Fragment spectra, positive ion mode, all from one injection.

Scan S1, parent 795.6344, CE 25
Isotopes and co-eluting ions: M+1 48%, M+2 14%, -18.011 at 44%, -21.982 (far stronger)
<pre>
[86.096 0.14] "C5H12N+"
[146.981 0.12] "C2H5NaO4P+"
[184.073 0.08]
[612.568 1.00] "C39H75NNaO2+"
[736.560 0.81] "C41H80NNaO6P+ loss of C3H9N"
[795.634 0.35] "C44H89N2NaO6P+ (precursor)"
</pre>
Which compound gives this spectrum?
Likely formula C44H89N2O6P ([M+Na]+, ion C44H89N2NaO6P+). RT 685 s.

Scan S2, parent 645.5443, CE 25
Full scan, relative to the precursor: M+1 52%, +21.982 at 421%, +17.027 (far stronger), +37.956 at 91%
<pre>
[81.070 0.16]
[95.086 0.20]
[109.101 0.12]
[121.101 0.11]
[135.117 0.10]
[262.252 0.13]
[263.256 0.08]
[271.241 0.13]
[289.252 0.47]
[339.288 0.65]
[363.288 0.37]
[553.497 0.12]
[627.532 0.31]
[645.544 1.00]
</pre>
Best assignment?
The ion is C41H73O5+. RT 685 s.

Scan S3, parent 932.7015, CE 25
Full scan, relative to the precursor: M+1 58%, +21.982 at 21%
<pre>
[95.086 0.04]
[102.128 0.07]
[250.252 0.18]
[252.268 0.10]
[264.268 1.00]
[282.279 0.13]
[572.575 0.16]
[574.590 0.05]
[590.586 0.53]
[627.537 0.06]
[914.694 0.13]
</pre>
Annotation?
The ion is C51H98NO13+. RT 686 s.

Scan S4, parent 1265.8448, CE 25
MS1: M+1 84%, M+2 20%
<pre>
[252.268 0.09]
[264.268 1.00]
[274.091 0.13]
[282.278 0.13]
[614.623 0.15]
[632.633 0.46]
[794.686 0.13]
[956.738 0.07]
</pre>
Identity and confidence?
The ion is C65H121N2O21+. RT 688 s.

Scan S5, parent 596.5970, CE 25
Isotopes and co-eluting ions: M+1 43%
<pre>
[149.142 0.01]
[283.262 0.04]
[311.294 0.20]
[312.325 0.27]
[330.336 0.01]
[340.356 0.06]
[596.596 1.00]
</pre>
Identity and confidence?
The ion is C38H78NO3+. A better scan would help confirm this. RT 689 s.

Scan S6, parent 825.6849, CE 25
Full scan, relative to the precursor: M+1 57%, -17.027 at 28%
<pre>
[86.097 0.05] "C5H12N+"
[184.073 1.00] "C5H15NO4P+"
</pre>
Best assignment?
Tentatively the lipid SM 43:3;O2 (C48H93N2O6P, [M+H]+). RT 689 s.

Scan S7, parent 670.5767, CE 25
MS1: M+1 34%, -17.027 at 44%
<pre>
[81.070 0.59] "C6H9+"
[83.086 0.61] "C6H11+"
[95.086 0.61] "C7H11+"
[97.102 0.66] "C7H13+"
[109.101 0.47] "C8H13+"
[111.117 0.41] "C8H15+"
[121.101 0.42] "C9H13+"
[131.085 0.47] "C10H11+"
[133.101 0.45] "C10H13+"
[293.225 0.89]
[311.236 1.00]
[341.305 0.56] "C21H41O3+"
[342.307 0.48]
[385.273 0.89]
</pre>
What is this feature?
Best ion formula, uncertain: C43H76NO4+. RT 690 s.

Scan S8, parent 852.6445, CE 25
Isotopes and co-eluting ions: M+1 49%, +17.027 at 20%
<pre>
[86.097 0.05] "C5H12N+"
[184.073 1.00] "C5H15NO4P+"
[852.650 0.07] "C49H91NO8P+ (precursor)"
</pre>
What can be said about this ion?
Best ion formula, uncertain: C49H91NO8P+. RT 690 s.

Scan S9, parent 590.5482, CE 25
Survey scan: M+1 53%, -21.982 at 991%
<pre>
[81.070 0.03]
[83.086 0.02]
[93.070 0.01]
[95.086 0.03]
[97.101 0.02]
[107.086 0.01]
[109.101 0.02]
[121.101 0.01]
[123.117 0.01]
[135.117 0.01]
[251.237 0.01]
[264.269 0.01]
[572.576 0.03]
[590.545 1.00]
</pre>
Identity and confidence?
Low-mass fragments fit 135.117 C10H15+, 123.117 C9H15+, 121.101 C9H13+, 109.101 C8H13+, 107.086 C8H11+, 97.101 C7H13+, 95.086 C7H11+, 93.070 C7H9+, 83.086 C6H11+, 81.070 C6H9+. RT 690 s.

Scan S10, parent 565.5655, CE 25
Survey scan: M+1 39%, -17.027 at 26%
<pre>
[281.294 0.40] "C18H37N2+"
[282.279 0.91] "C18H36NO+"
[299.305 0.55] "C18H39N2O+"
[309.326 0.39] "C20H41N2+"
[310.310 1.00]
[327.336 0.50] "C20H43N2O+"
[565.567 0.40] "C36H73N2O2+ (precursor)"
</pre>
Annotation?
The ion is C36H73N2O2+. RT 691 s.

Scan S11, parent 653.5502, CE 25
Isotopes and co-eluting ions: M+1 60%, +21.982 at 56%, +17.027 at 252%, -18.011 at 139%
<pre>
[81.070 0.33] "C6H9+"
[83.086 0.27] "C6H11+"
[88.112 0.40]
[95.086 0.28] "C7H11+"
[97.101 0.27] "C7H13+"
[109.101 0.19] "C8H13+"
[119.085 0.17] "C9H11+"
[121.101 0.17] "C9H13+"
[159.116 0.16]
[227.179 0.21] "C17H23+"
[269.225 0.25]
[293.225 0.54]
[311.236 1.00]
[385.271 0.19]
</pre>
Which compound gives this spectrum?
Best ion formula, uncertain: C43H73O4+. RT 691 s.

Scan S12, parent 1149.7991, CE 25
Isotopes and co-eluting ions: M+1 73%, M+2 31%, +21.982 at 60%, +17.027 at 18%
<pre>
[126.055 0.12] "C6H8NO2+"
[138.055 0.10] "C7H8NO2+"
[144.065 0.11] "C6H10NO3+"
[168.065 0.05]
[186.076 0.35] "C8H12NO4+"
[204.086 0.82] "C8H14NO5+"
[252.268 0.09]
[264.268 1.00] "C18H34N+"
[282.279 0.12] "C18H36NO+"
[366.139 0.06] "C14H24NO10+"
[586.591 0.14]
[604.603 0.58]
[928.704 0.09]
[1131.786 0.08] "C60H111N2O17+ loss of H2O"
</pre>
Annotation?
[M+H]+ of C60H112N2O18; a weak lead is CCCCCCCCCCCCCC=CC(O)C(COC1OC(CO)C(OC2OC(CO)C(O)C(OC3OC(CO)C(O)C(O)C3NC(C)=O)C2O)C(O)C1O)NC(=O)CCCCCCCCCCCCCCCCCCCCC or something close to it. Class: Sphingolipids. RT 694 s.
Possible structures for C60H112N2O18 [M+H]+ (probability): GA2 d18:1/22:0, CCCCCCCCCCCCCC=CC(O)C(COC1OC(CO)C(OC2OC(CO)C(OC3OC(CO)C(O)C(O)C3NC(C)=O)C(O)C2O)C(O)C1O)NC(=O)CCCCCCCCCCCCCCCCCCCCC, p=0.15; CCCCCCCCCCCCCC=CC(O)C(COC1OC(CO)C(OC2OC(CO)C(O)C(OC3OC(CO)C(O)C(O)C3NC(C)=O)C2O)C(O)C1O)NC(=O)CCCCCCCCCCCCCCCCCCCCC, p=0.10; not listed, p=0.75

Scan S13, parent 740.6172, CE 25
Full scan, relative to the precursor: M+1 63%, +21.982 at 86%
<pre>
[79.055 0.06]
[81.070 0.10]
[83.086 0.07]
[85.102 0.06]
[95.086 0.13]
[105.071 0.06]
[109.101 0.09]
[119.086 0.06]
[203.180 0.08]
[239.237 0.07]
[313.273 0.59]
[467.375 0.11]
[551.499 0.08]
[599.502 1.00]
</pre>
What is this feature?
Best ion formula, uncertain: C47H82NO5+. This spectrum alone may not be enough to confirm it. RT 695 s.

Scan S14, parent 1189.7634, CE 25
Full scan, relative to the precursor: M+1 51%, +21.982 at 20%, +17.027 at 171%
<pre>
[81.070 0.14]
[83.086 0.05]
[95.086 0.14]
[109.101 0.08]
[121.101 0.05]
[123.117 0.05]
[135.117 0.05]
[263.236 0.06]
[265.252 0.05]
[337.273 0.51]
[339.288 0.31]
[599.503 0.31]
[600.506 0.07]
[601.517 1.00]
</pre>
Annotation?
Best ion formula, uncertain: C63H115O16P2+. Much of the strong signal is not assigned to this ion. RT 697 s.

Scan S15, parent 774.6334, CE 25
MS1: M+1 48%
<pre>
[184.073 1.00] "C5H15NO4P+"
[774.637 0.04] "C44H89NO7P+ (precursor)"
</pre>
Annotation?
[M+H]+ of PC O-36:1, C44H88NO7P. A better scan would help confirm this. RT 697 s.

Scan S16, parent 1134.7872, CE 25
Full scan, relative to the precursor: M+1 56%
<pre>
[252.268 0.10] "C17H34N+"
[264.268 1.00] "C18H34N+"
[282.278 0.13]
[612.607 0.14]
[630.618 0.49] "C42H80NO2+"
[954.721 0.05]
[1116.769 0.07]
</pre>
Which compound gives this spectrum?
Likely formula C60H111NO18 ([M+H]+, ion C60H112NO18+). Class: Sphingolipids. RT 697 s.
Possible structures for C60H111NO18 [M+H]+ (probability): CCCCCCCCC=CCCCCCCCCCCCCCC(=O)NC(COC1OC(CO)C(OC2OC(CO)C(OC3OC(CO)C(O)C(O)C3O)C(O)C2O)C(O)C1O)C(O)C=CCCCCCCCCCCCCC, p=0.30; iGb3Cer d18:1/24:1, CCCCCCCCC=CCCCCCCCCCCCCCC(=O)NC(COC1OC(CO)C(OC2OC(CO)C(O)C(OC3OC(CO)C(O)C(O)C3O)C2O)C(O)C1O)C(O)C=CCCCCCCCCCCCCC, p=0.12; not listed, p=0.58

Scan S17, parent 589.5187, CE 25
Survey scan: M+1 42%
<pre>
[81.070 0.20] "C6H9+"
[83.086 0.09] "C6H11+"
[85.102 0.08] "C6H13+"
[95.086 0.26] "C7H11+"
[97.101 0.08] "C7H13+"
[109.101 0.14] "C8H13+"
[121.101 0.06] "C9H13+"
[123.117 0.10] "C9H15+"
[250.252 0.14]
[251.256 0.10]
[253.251 0.05]
[263.236 0.09]
[327.289 0.05]
[589.518 1.00] "C38H69O4+ (precursor)"
</pre>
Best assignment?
Likely formula C38H70O5 ([M+H-H2O]+, ion C38H69O4+). RT 697 s.

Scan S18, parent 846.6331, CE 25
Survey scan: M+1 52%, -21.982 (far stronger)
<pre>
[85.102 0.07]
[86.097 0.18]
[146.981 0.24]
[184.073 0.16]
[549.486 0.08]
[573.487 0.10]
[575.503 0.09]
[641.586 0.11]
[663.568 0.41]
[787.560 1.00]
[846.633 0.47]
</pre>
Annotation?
The ion is C50H89NO7P+. A better scan would help confirm this. RT 699 s.

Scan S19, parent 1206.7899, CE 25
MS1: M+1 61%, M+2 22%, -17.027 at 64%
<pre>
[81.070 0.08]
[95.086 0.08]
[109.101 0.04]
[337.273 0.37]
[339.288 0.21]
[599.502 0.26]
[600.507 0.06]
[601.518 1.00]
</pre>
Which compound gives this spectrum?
Best ion formula, uncertain: C63H118NO16P2+. Much of the strong signal is not assigned to this ion. RT 700 s.

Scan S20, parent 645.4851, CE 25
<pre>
[81.070 0.17] "C6H9+"
[95.086 0.25] "C7H11+"
[109.101 0.15] "C8H13+"
[121.101 0.18] "C9H13+"
[135.117 0.13] "C10H15+"
[203.179 0.26] "C15H23+"
[217.195 0.21] "C16H25+"
[289.252 0.24] "C20H33O+"
[297.257 0.29] "C22H33+"
[313.273 1.00] "C19H37O3+"
[315.268 0.97] "C22H35O+"
[339.288 0.34]
[389.304 0.42] "C25H41O3+"
[627.532 0.27]
</pre>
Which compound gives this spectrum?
Best ion formula, uncertain: C38H70KO5+. The spectrum may be mixed. RT 701 s.

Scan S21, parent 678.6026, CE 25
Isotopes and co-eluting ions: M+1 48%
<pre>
[81.070 0.15] "C6H9+"
[83.086 0.08] "C6H11+"
[95.086 0.17] "C7H11+"
[97.101 0.08] "C7H13+"
[109.101 0.08] "C8H13+"
[123.117 0.07] "C9H15+"
[133.085 0.08]
[184.073 0.28] "C9H12O4+•"
[263.235 0.13]
[301.211 0.19]
[301.252 0.11] "C21H33O+"
[381.298 0.74]
[407.315 1.00] "C25H43O4+"
[573.486 0.64]
</pre>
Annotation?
Best ion formula, uncertain: C42H80NO5+. RT 701 s.

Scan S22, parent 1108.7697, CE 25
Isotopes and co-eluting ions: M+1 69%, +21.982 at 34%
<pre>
[252.268 0.08]
[264.268 1.00] "C18H34N+"
[282.278 0.13]
[586.591 0.15]
[604.602 0.52]
[1090.763 0.08] "C58H108NO17+ loss of H2O"
</pre>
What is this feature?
Likely formula C58H109NO18 ([M+H]+, ion C58H110NO18+). RT 701 s.
Possible structures for C58H109NO18 [M+H]+ (probability): CCCCCCCCCCCCCC=CC(O)C(COC1OC(CO)C(OC2OC(CO)C(OC3OC(CO)C(O)C(O)C3O)C(O)C2O)C(O)C1O)NC(=O)CCCCCCCCCCCCCCCCCCCCC, p=0.29; CCCCCCCCCCCCCC=CC(O)C(COC1OC(COC2OC(CO)C(OC3OC(CO)C(O)C(O)C3O)C(O)C2O)C(O)C(O)C1O)NC(=O)CCCCCCCCCCCCCCCCCCCCC, p=0.10; iGb3Cer d18:1/22:0, CCCCCCCCCCCCCC=CC(O)C(COC1OC(CO)C(OC2OC(CO)C(O)C(OC3OC(CO)C(O)C(O)C3O)C2O)C(O)C1O)NC(=O)CCCCCCCCCCCCCCCCCCCCC, p=0.06; not listed, p=0.55

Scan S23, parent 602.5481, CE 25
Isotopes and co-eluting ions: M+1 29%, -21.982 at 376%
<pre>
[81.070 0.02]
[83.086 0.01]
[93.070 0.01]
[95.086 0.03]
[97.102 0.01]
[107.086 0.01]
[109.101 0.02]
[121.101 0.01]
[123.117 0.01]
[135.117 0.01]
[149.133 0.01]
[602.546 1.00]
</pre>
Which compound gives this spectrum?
Low-mass fragments fit 149.133 C11H17+, 135.117 C10H15+, 123.117 C9H15+, 121.101 C9H13+, 109.101 C8H13+, 107.086 C8H11+, 97.102 C7H13+, 95.086 C7H11+, 93.070 C7H9+, 83.086 C6H11+, 81.070 C6H9+. RT 702 s.

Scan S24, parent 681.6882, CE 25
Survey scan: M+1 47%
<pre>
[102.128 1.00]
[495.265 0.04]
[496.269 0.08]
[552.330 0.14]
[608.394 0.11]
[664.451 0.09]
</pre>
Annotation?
Ranked ion formulas (unconfirmed): C43H89N2O3+, score 0.15. Low-mass fragments fit 102.128 C6H16N+. RT 702 s.

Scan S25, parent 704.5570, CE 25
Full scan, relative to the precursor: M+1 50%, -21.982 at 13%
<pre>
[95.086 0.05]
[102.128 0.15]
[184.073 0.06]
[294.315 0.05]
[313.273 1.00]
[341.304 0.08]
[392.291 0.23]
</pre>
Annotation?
Tentatively the lipid PE O-34:1 (C39H78NO7P, [M+H]+). RT 704 s.

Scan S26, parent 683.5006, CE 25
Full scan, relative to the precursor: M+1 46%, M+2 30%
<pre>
[81.070 0.45] "C6H9+"
[95.086 0.52] "C7H11+"
[109.102 0.35] "C8H13+"
[151.075 1.00] "C9H11O2+"
[191.106 0.44] "C12H15O2+"
[203.180 0.27] "C15H23+"
[239.095 0.28]
[337.273 0.57] "C21H37O3+"
[338.276 0.51]
[355.069 0.30]
[359.027 0.85]
[429.089 0.51]
[615.493 0.30]
[683.498 0.45] "C41H72KO5+ (precursor)"
</pre>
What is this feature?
Best ion formula, uncertain: C41H72KO5+. RT 705 s.

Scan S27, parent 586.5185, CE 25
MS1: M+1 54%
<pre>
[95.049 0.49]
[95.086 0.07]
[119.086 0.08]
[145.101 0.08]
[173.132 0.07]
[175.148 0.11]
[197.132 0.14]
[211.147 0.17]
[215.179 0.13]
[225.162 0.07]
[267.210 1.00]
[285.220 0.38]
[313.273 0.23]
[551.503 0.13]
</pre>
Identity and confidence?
Low-mass fragments fit 173.132 C13H17+, 145.101 C11H13+, 119.086 C9H11+, 95.086 C7H11+, 95.049 C6H7O+. RT 706 s.

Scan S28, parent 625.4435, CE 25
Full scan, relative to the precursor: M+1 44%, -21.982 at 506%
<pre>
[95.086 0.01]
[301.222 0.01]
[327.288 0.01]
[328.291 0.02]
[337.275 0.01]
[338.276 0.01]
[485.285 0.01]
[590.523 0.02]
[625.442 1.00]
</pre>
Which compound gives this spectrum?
The ion is C37H62NaO6+. Another ion of the same compound would help confirm this. RT 707 s.

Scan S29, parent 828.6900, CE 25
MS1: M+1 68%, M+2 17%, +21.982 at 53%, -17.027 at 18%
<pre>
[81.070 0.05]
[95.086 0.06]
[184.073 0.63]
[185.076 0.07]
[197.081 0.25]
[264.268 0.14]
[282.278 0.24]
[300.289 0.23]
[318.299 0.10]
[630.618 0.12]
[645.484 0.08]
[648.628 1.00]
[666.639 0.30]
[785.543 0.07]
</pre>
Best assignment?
Losses from the precursor: C6H10O5 to 666.639, C6H12O6 to 648.628. Low-mass fragments fit 95.086 C7H11+, 81.070 C6H9+. RT 707 s.

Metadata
Acquired on: Thermo Q Exactive Plus Orbitrap
Method: positive mode, reversed phase C18
Run type: pooled QC
Sample: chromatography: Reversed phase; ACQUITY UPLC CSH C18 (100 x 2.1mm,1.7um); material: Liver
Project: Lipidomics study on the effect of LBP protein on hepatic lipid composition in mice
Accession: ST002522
